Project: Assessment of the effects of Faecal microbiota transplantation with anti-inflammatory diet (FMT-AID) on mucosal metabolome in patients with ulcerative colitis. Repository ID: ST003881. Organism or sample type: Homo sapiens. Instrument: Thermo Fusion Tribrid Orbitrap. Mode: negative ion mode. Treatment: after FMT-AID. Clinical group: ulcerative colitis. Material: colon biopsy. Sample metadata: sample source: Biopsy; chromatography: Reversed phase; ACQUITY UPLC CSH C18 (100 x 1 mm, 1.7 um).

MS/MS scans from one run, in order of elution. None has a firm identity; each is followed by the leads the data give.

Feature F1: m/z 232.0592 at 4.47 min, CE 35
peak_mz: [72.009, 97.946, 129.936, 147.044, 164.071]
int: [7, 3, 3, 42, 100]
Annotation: [M-H+HCOONa]- of C9H11NO2, probably Phenylalanine, NC(Cc1ccccc1)C(=O)O. This ion alone may not settle the call. Estimated probability 0.89.
Fragment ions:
- 72.009 C2H2NO2-
- 147.044 C9H7O2- (CH4NNaO2 lost)
- 164.071 C9H10NO2- (CHNaO2 lost)

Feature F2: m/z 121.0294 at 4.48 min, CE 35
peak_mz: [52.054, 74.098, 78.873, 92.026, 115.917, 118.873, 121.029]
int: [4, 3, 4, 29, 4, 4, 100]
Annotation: Tentative composition C7H5O2-. Estimated probability 0.62.
Fragment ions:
- 92.026 C6H4O-•
- 121.029 C7H5O2- (precursor)
Ranked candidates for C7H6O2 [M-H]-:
- 4-hydroxybenzaldehyde, O=Cc1ccc(O)cc1, p=0.30
- 2-Hydroxybenzaldehyde, O=Cc1ccccc1O, p=0.04
- none of these, p=0.66

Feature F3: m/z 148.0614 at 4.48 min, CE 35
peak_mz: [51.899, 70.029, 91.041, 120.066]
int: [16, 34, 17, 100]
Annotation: Tentative composition C5H10NO4-. Estimated probability 0.59.
Fragment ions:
- 70.029 C3H4NO- (C2H6O3 lost)
- 120.066 C4H10NO3- (CO lost)

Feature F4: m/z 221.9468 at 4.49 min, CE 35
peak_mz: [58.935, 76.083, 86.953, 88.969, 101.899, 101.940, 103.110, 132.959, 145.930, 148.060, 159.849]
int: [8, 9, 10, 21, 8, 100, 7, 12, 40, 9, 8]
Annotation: Reads as inorganic or metal-containing ion. Estimated probability 0.80.

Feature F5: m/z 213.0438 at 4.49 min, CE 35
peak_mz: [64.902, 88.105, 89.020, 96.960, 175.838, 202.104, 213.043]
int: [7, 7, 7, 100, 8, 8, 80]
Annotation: Tentative composition C6H13O6S-. Estimated probability 0.65.
Fragment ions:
- 96.960 HO4S-
- 213.043 C6H13O6S- (precursor)

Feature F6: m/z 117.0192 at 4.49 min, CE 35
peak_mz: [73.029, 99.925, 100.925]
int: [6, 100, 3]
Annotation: Ion formula C4H5O4-; adduct and structure open. Much of the strong signal is not assigned to this ion. The spectrum may be mixed.

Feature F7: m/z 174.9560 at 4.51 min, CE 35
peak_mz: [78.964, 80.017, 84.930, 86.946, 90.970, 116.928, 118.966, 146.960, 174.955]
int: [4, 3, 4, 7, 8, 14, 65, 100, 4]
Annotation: Likely calcium adduct ion: CaC3H3O6-. Estimated probability 0.89.

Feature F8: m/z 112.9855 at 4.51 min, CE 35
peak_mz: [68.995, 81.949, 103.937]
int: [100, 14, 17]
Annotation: [M-H]- of C2HF3O2; best candidate, uncertain: Trifluoroacetic acid, O=C(O)C(F)(F)F. Likely class: Carboxylic acids and derivatives. Estimated probability 0.60.
Fragment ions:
- 68.995 CF3- (CO2 lost)
Ranked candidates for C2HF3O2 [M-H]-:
- Trifluoroacetic acid, O=C(O)C(F)(F)F, p=0.60
- none of these, p=0.40
